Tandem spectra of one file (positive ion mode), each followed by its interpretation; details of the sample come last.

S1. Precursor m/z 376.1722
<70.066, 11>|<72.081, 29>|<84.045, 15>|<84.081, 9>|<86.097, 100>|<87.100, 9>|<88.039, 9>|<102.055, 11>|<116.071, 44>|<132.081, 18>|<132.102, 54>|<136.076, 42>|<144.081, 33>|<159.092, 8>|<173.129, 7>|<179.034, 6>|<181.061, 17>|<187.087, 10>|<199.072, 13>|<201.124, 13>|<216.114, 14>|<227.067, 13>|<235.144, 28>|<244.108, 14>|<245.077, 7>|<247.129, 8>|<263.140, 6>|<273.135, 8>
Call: Tentatively Glu-Asp-Leu, CC(C)CC(NC(=O)C(CC(=O)O)NC(=O)C(N)CCC(=O)O)C(=O)O or a related isomer (C15H25N3O8, [M+H]+). Class: Polypeptides. It comes off at 1.5 min.
Annotated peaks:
  263.140: C14H19N2O3+
  247.129: C10H19N2O5+
  245.077: C9H13N2O6+
  244.108: C13H14N3O2+
  235.144: C13H19N2O2+
  227.067: C9H11N2O5+
  216.114: C12H14N3O+
  201.124: C9H17N2O3+
  199.072: C8H11N2O4+
  187.087: C11H11N2O+
  181.061: C8H9N2O3+
  179.034: C9H7O4+
  173.129: C8H17N2O2+
  159.092: C10H11N2+
  144.081: C10H10N+
  136.076: C8H10NO+
  132.102: C6H14NO2+
  132.081: C9H10N+
  116.071: C5H10NO2+
  102.055: C4H8NO2+
  88.039: C3H6NO2+
  86.097: C5H12N+
  84.081: C5H10N+
  84.045: C4H6NO+
  72.081: C4H10N+
  70.066: C4H8N+

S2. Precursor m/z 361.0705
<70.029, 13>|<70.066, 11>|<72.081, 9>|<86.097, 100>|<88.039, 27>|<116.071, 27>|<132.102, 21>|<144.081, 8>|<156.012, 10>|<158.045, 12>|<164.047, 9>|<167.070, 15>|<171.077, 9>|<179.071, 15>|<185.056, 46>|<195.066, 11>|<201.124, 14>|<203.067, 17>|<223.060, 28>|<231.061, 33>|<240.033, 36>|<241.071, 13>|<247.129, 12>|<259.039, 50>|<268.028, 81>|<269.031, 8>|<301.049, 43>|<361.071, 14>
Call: Ion C13H17N2O8S+, likely [M+H]+ of C13H16N2O8S; structure open. A better scan would help confirm this. It comes off at 1.5 min.
Annotated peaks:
  361.071: precursor
  301.049: C11H13N2O6S+ (loss of C2H4O2)
  268.028: C11H10NO5S+ (loss of C2H7NO3)
  259.039: C9H11N2O5S+
  241.071: C11H13O6+
  240.033: C10H10NO4S+
  231.061: C8H11N2O6+
  223.060: C11H11O5+
  203.067: C7H11N2O5+
  195.066: C10H11O4+
  185.056: C7H9N2O4+
  179.071: C10H11O3+
  171.077: C7H11N2O3+
  167.070: C9H11O3+
  158.045: C6H8NO4+
  156.012: C6H6NO2S+
  144.081: C10H10N+
  116.071: C5H10NO2+
  88.039: C3H6NO2+
  86.097: C5H12N+
  72.081: C4H10N+
  70.066: C4H8N+
  70.029: C3H4NO+

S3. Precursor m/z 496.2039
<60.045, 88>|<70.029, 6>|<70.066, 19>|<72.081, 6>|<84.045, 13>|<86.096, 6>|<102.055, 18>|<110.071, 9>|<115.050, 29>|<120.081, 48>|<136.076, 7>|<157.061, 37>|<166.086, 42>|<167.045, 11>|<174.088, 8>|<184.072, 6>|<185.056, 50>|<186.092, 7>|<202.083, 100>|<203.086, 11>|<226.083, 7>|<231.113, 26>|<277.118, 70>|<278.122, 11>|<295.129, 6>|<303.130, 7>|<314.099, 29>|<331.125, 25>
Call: Ion C21H30N5O9+, likely [M+H]+ of C21H29N5O9; structure open. It comes off at 1.7 min.
Annotated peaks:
  331.125: C12H19N4O7+
  314.099: C12H16N3O7+
  303.130: C11H19N4O6+
  295.129: C14H19N2O5+
  277.118: C14H17N2O4+
  231.113: C13H15N2O2+
  226.083: C9H12N3O4+
  202.083: C7H12N3O4+
  186.092: C12H12NO+
  185.056: C7H9N2O4+
  184.072: C7H10N3O3+
  174.088: C6H12N3O3+
  167.045: C7H7N2O3+
  166.086: C9H12NO2+
  157.061: C6H9N2O3+
  136.076: C8H10NO+
  120.081: C8H10N+
  115.050: C4H7N2O2+
  110.071: C5H8N3+
  102.055: C4H8NO2+
  86.096: C5H12N+
  84.045: C4H6NO+
  72.081: C4H10N+
  70.066: C4H8N+
  70.029: C3H4NO+
  60.045: C2H6NO+
Ranked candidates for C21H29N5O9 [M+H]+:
  NC(=O)CC(NC(=O)C(N)CO)C(=O)NC(CCC(=O)O)C(=O)NC(Cc1ccccc1)C(=O)O (in silico) (0.09)
  NC(=O)CC(N)C(=O)NC(CO)C(=O)NC(CCC(=O)O)C(=O)NC(Cc1ccccc1)C(=O)O (in silico) (0.04)
  something else (0.87)

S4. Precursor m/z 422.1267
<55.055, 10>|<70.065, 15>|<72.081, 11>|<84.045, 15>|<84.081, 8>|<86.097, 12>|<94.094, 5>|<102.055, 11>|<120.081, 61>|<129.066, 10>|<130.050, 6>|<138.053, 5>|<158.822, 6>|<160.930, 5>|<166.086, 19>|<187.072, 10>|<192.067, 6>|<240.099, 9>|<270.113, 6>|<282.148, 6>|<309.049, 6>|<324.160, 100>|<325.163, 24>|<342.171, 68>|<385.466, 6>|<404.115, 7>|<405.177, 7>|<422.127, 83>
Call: Losses from the precursor: SO3 to 342.171. Fragments with one fitting formula: 130.050 C5H8NO3+, 129.066 C5H9N2O2+, 120.081 C8H10N+, 102.055 C4H8NO2+, 86.097 C5H12N+, 84.081 C5H10N+, 84.045 C4H6NO+, 72.081 C4H10N+, 70.065 C4H8N+, 55.055 C4H7+. Commonly read as 120.081 (phenylalanine immonium), 84.045 (glutamate or glutamine fragment), 70.065 (proline immonium), though other structures fit. It comes off at 1.7 min.

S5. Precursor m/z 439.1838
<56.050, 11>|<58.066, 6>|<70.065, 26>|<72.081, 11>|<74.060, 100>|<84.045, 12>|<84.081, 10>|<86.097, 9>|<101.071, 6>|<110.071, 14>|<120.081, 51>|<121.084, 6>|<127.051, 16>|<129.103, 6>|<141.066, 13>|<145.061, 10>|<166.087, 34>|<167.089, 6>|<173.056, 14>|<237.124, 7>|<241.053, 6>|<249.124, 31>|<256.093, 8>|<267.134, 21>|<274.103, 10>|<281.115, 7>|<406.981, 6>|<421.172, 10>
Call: Candidate ion formulas, none certain: C19H27N4O8+ (score 0.18, explains 100%). Fragments with one fitting formula: 173.056 C6H9N2O4+, 166.087 C9H12NO2+, 145.061 C5H9N2O3+, 141.066 C6H9N2O2+, 129.103 C6H13N2O+, 127.051 C5H7N2O2+, 120.081 C8H10N+, 110.071 C5H8N3+, 101.071 C4H9N2O+, 86.097 C5H12N+, 84.081 C5H10N+, 84.045 C4H6NO+, 74.060 C3H8NO+, 72.081 C4H10N+, 70.065 C4H8N+, 58.066 C3H8N+, 56.050 C3H6N+. Commonly read as 120.081 (phenylalanine immonium), 70.065 (proline immonium), though other structures fit. It comes off at 1.8 min.

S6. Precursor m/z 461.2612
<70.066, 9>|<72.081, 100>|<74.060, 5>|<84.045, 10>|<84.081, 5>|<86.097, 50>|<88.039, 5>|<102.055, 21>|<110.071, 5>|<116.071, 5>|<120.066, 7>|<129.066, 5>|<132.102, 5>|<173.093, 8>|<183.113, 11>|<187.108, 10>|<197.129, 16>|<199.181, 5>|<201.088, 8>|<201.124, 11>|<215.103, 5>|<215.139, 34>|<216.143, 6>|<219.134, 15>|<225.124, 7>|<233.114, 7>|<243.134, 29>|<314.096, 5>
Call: Ion C20H37N4O8+, likely [M+H]+ of C20H36N4O8; structure open. It comes off at 1.8 min.
Annotated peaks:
  243.134: C11H19N2O4+
  233.114: C9H17N2O5+
  225.124: C11H17N2O3+
  219.134: C9H19N2O4+
  215.139: C10H19N2O3+
  215.103: C9H15N2O4+
  201.124: C9H17N2O3+
  201.088: C8H13N2O4+
  199.181: C11H23N2O+
  197.129: C10H17N2O2+
  187.108: C8H15N2O3+
  183.113: C9H15N2O2+
  173.093: C7H13N2O3+
  132.102: C6H14NO2+
  129.066: C5H9N2O2+
  120.066: C4H10NO3+
  116.071: C5H10NO2+
  110.071: C5H8N3+
  102.055: C4H8NO2+
  88.039: C3H6NO2+
  86.097: C5H12N+
  84.081: C5H10N+
  84.045: C4H6NO+
  74.060: C3H8NO+
  72.081: C4H10N+
  70.066: C4H8N+

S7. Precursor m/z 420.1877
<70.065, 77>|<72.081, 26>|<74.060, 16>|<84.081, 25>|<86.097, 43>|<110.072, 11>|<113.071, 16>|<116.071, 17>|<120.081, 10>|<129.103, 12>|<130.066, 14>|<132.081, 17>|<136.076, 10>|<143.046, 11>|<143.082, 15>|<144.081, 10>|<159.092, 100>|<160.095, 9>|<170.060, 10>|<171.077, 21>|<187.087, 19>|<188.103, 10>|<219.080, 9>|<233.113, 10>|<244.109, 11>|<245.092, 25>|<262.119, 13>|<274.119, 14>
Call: Best ion formula, uncertain: C19H26N5O6+. It comes off at 2.0 min.
Annotated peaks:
  274.119: C14H16N3O3+
  262.119: C13H16N3O3+
  245.092: C13H13N2O3+
  244.109: C13H14N3O2+
  233.113: C9H17N2O5+
  188.103: C7H14N3O3+
  187.087: C11H11N2O+
  171.077: C7H11N2O3+
  170.060: C11H8NO+
  159.092: C10H11N2+
  144.081: C10H10N+
  143.082: C6H11N2O2+
  143.046: C5H7N2O3+
  136.076: C8H10NO+
  132.081: C9H10N+
  130.066: C9H8N+
  129.103: C6H13N2O+
  120.081: C8H10N+
  116.071: C5H10NO2+
  113.071: C5H9N2O+
  110.072: C5H8N3+
  86.097: C5H12N+
  84.081: C5H10N+
  74.060: C3H8NO+
  72.081: C4H10N+
  70.065: C4H8N+

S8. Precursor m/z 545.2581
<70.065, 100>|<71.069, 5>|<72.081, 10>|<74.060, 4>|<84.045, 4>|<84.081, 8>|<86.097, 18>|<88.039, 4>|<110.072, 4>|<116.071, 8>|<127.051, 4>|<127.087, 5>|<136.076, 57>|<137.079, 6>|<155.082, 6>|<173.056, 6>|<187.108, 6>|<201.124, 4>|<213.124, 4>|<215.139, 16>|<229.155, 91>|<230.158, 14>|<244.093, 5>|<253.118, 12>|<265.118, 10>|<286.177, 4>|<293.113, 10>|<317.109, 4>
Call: Candidate ion formulas, none certain: C23H41N6O5S2+ (score 0.19, explains 97%). Fragments with one fitting formula: 173.056 C6H9N2O4+, 155.082 C7H11N2O2+, 136.076 C8H10NO+, 116.071 C5H10NO2+, 86.097 C5H12N+, 84.081 C5H10N+, 72.081 C4H10N+, 70.065 C4H8N+. Commonly read as 136.076 (tyrosine immonium), 86.097 (leucine or isoleucine immonium), 70.065 (proline immonium), though other structures fit. It comes off at 2.1 min.

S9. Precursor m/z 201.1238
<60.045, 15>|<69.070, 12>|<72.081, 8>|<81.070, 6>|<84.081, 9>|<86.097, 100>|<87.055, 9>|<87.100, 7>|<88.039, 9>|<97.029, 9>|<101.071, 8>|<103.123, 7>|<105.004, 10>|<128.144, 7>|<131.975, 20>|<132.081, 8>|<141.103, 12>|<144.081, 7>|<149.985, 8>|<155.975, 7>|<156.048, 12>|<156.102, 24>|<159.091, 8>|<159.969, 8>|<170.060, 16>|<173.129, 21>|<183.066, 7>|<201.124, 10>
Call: Best ion formula, uncertain: C9H17N2O3+. Class: Carboxylic acids and derivatives. It comes off at 2.1 min.
Annotated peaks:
  201.124: precursor
  173.129: C8H17N2O2+ (loss of CO)
  156.102: C8H14NO2+ (loss of CH3NO)
  141.103: C7H13N2O+ (loss of C2H4O2)
  103.123: C5H15N2+ (loss of C4H2O3)
  101.071: C4H9N2O+
  97.029: C5H5O2+
  88.039: C3H6NO2+
  87.055: C3H7N2O+
  86.097: C5H12N+
  84.081: C5H10N+
  81.070: C6H9+
  72.081: C4H10N+
  69.070: C5H9+
  60.045: C2H6NO+
Ranked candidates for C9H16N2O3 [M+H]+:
  CC(C)CC1N=C(O)C(CO)N=C1O (0.15)
  something else (0.85)

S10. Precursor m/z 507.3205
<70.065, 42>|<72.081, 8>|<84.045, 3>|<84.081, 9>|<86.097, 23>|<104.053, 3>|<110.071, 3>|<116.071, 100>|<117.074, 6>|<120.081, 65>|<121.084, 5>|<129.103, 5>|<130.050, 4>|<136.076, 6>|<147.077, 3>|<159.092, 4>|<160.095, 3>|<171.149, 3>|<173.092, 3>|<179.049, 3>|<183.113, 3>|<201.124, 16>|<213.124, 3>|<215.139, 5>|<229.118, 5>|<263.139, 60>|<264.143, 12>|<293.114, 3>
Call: Fragments with one fitting formula: 136.076 C8H10NO+, 120.081 C8H10N+, 116.071 C5H10NO2+, 86.097 C5H12N+, 84.081 C5H10N+, 72.081 C4H10N+, 70.065 C4H8N+. Commonly read as 120.081 (phenylalanine immonium), 86.097 (leucine or isoleucine immonium), 70.065 (proline immonium), though other structures fit. It comes off at 2.2 min.

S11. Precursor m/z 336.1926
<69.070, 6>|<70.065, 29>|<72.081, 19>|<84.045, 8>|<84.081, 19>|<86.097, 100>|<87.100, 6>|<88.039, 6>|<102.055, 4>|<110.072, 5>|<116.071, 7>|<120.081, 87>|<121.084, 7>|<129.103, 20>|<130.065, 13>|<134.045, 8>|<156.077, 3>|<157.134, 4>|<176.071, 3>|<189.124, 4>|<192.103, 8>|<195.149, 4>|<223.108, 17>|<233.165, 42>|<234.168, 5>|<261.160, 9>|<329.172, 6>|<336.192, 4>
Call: Tentatively Phe-Leu-Gly, CC(C)CC(NC(=O)C(N)Cc1ccccc1)C(=O)NCC(=O)O or a related isomer (C17H25N3O4, [M+H]+). It comes off at 2.2 min.
Annotated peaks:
  336.192: precursor
  261.160: C15H21N2O2+ (loss of C2H5NO2)
  233.165: C14H21N2O+
  223.108: C11H15N2O3+
  195.149: C11H19N2O+
  192.103: C11H14NO2+
  134.045: C4H8NO4+
  130.065: C9H8N+
  129.103: C6H13N2O+
  120.081: C8H10N+
  116.071: C5H10NO2+
  110.072: C5H8N3+
  88.039: C3H6NO2+
  86.097: C5H12N+
  84.081: C5H10N+
  84.045: C4H6NO+
  72.081: C4H10N+
  70.065: C4H8N+
  69.070: C5H9+

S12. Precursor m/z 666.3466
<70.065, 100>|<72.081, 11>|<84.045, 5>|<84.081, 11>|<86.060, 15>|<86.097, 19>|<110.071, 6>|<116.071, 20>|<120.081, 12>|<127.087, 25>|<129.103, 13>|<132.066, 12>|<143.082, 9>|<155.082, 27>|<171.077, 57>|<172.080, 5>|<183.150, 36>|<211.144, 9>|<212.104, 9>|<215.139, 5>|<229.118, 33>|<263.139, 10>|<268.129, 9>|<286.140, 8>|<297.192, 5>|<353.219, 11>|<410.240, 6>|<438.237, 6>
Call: Candidate ion formulas, none certain: C29H52N3O14+ (score 0.15, explains 100%). Fragments with one fitting formula: 171.077 C7H11N2O3+, 155.082 C7H11N2O2+, 143.082 C6H11N2O2+, 132.066 C5H10NO3+, 129.103 C6H13N2O+, 127.087 C6H11N2O+, 120.081 C8H10N+, 116.071 C5H10NO2+, 110.071 C5H8N3+, 86.097 C5H12N+, 86.060 C4H8NO+, 84.081 C5H10N+, 72.081 C4H10N+, 70.065 C4H8N+. Commonly read as 86.097 (leucine or isoleucine immonium), 70.065 (proline immonium), though other structures fit. It comes off at 2.2 min.

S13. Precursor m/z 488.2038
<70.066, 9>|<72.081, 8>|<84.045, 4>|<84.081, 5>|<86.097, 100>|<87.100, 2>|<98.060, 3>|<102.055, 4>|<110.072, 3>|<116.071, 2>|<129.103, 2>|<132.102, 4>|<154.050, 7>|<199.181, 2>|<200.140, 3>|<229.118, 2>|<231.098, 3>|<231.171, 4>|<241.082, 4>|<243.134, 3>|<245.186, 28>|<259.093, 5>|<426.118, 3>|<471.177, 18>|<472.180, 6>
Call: Candidate ion formulas, none certain: C24H30N3O8+ (score 0.55, explains 92%). Assuming C24H30N3O8+: assigned ions: 471.177 C24H27N2O8+, 259.093 C10H15N2O6+, 231.171 C11H23N2O3+, 154.050 C7H8NO3+, 132.102 C6H14NO2+, 86.097 C5H12N+, 84.081 C5H10N+, 84.045 C4H6NO+, 72.081 C4H10N+, 70.066 C4H8N+. Losses from the precursor: NH3 to 471.177. It comes off at 2.3 min.

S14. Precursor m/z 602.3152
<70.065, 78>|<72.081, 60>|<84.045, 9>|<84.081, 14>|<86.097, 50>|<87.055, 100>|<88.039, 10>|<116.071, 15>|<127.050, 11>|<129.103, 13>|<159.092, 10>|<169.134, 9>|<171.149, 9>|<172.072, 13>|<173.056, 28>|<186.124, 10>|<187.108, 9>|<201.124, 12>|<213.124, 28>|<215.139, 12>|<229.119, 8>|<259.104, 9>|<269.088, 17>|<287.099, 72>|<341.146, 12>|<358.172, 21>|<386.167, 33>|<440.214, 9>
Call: Best ion formula, uncertain: C25H44N7O10+. It comes off at 2.3 min.
Annotated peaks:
  440.214: C19H30N5O7+
  386.167: C15H24N5O7+
  341.146: C14H21N4O6+
  287.099: C10H15N4O6+
  259.104: C9H15N4O5+
  229.119: C10H17N2O4+
  215.139: C10H19N2O3+
  213.124: C10H17N2O3+
  201.124: C9H17N2O3+
  187.108: C8H15N2O3+
  186.124: C8H16N3O2+
  173.056: C6H9N2O4+
  172.072: C6H10N3O3+
  171.149: C9H19N2O+
  169.134: C9H17N2O+
  159.092: C10H11N2+
  129.103: C6H13N2O+
  127.050: C5H7N2O2+
  116.071: C5H10NO2+
  88.039: C3H6NO2+
  87.055: C3H7N2O+
  86.097: C5H12N+
  84.081: C5H10N+
  84.045: C4H6NO+
  72.081: C4H10N+
  70.065: C4H8N+

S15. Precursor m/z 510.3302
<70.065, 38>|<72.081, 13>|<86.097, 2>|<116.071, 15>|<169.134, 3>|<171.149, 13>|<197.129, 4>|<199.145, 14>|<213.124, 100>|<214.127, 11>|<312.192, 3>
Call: Tentatively CC(C)C(N)C(=O)NC(C(=O)NC(C(=O)N1CCCC1C(=O)N1CCCC1C(=O)O)C(C)C)C(C)C or a related isomer (C25H43N5O6, [M+H]+). It comes off at 2.3 min.
Annotated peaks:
  213.124: C10H17N2O3+
  199.145: C10H19N2O2+
  171.149: C9H19N2O+
  116.071: C5H10NO2+
  72.081: C4H10N+
  70.065: C4H8N+
Ranked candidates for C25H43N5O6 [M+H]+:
  CC(C)C(N)C(=O)NC(C(=O)NC(C(=O)N1CCCC1C(=O)N1CCCC1C(=O)O)C(C)C)C(C)C (0.66)
  something else (0.34)

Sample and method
Source: Homo sapiens
Instrument: Q Exactive
Preparation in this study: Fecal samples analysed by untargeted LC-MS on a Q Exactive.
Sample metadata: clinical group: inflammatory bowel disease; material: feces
Dataset: IBD Stool Samples Metabolomics
Keywords: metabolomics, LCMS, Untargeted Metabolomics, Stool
